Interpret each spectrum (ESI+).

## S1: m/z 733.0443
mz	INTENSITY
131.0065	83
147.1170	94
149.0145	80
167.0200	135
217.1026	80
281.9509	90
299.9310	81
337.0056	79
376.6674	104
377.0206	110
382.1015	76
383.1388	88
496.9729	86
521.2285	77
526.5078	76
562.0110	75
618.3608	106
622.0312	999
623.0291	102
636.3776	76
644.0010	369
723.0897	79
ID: No confident formula. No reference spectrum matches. Observed at 4.3 min.

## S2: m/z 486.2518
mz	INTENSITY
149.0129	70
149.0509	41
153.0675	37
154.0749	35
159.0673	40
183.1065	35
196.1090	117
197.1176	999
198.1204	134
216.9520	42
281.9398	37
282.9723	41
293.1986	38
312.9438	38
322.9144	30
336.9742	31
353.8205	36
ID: Tentative composition C24H40NO7S+. This ion alone may not settle the call. Estimated probability 0.59. Observed at 4.5 min.
Peaks: 197.1176: C11H17O3+; 196.1090: C11H16O3+•

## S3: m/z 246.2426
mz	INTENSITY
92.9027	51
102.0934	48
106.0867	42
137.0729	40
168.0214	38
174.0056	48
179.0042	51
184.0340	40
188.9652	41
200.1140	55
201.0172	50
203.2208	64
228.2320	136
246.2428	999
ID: The ion is C14H32NO2+. Observed at 4.5 min.

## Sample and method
Acquired on: impact
Run type: blank
Method: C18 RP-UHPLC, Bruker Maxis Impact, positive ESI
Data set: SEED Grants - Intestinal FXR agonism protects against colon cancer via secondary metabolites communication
Keywords: SEED Grants, Mouse, GNPS, Metabolomics
